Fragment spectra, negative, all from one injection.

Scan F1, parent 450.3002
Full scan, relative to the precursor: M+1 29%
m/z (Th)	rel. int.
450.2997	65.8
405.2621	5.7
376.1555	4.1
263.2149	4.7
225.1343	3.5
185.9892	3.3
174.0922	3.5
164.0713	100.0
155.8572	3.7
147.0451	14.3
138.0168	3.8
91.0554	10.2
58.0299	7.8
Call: Tentatively the lipid FA 20:4 amide of phenylalanine (C29H41NO3, [M-H]-). Confidence 0.60. Retention 6.6 min. CE 30.
Peaks: 450.2997 precursor; 164.0713 C9H10NO2-; 147.0451 C9H7O2-; 91.0554 C7H7-; 58.0299 C2H4NO-

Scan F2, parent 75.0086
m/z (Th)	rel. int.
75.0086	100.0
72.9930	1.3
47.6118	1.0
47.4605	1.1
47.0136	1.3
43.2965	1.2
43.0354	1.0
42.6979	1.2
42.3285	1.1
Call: Ion formula C2H3O3-; adduct and structure open. Possibly formed in the source. Retention 6.6 min. CE 30.

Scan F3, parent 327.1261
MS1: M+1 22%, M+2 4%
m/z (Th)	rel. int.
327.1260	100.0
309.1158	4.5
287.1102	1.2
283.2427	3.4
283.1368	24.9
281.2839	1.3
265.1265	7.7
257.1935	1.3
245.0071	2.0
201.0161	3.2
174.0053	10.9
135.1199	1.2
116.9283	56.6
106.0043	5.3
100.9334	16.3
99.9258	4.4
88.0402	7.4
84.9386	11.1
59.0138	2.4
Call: Likely iron adduct ion: FeC15H27O4-. Confidence 0.77. Retention 6.6 min. CE 30.

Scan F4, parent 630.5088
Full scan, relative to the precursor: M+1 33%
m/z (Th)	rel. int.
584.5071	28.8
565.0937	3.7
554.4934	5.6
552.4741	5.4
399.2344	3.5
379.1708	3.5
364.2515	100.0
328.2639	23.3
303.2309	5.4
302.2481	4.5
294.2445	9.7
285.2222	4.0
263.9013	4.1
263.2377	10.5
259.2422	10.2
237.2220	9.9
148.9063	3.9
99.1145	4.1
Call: Ion formula C39H68NO5-; adduct and structure open. Retention 6.6 min. CE 30.

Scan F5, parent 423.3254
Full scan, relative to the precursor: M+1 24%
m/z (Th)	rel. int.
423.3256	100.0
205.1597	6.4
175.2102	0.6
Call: C29H43O2-; most likely C29H44O2 as [M-H]-. No structure assigned. This scan alone may not settle the call. Confidence 0.84. Retention 6.6 min. CE 30.
Peaks: 423.3256 precursor; 205.1597 C14H21O-

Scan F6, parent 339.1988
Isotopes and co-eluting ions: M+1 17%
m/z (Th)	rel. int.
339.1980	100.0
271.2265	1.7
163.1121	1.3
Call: Ion formula probably C19H31O3S-. This scan alone may not settle the call. Retention 6.6 min. CE 30.

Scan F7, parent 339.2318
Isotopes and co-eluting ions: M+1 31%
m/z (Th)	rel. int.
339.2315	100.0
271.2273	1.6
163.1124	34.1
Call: C23H31O2-; most likely C23H32O2 as [M-H]-. No structure assigned. This scan alone may not settle the call. Confidence 0.75. Retention 6.6 min. CE 30.
Possible structures for C23H32O2 [M-H]- (probability): 2,2`-Methylenebis(6-tert-butyl-p-cresol), Cc1cc(Cc2cc(C)cc(C(C)(C)C)c2O)c(O)c(C(C)(C)C)c1: 35%; Cc1ccc(Cc2ccc(C)c(C(C)(C)C)c2O)c(O)c1C(C)(C)C: 4%; Cc1cc(O)c(C(C)(C)C)cc1Cc1cc(C(C)(C)C)c(O)cc1C: 4%; none of these: 57%
Peaks: 339.2315 precursor; 163.1124 C11H15O- (C12H16O lost)

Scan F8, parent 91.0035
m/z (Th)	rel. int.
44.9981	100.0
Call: Ion formula C2H3O4-; adduct and structure open. This scan alone may not settle the call. Confidence 0.95. Retention 6.5 min. CE 30.
Peaks: 44.9981 CHO2- (CH2O2 lost)

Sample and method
Species: Mus musculus
Instrument: Thermo Orbitrap Exploris 120
Preparation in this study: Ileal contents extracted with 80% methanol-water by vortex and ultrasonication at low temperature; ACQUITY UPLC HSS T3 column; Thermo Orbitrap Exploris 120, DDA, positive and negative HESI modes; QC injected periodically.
Extract: 80% methanol-water
Dose: 24 mg/kg
Strain: C57BL/6J
Time: 8 weeks
Material: ileal contents
Treatment: sodium fluoride (gavage)
Study: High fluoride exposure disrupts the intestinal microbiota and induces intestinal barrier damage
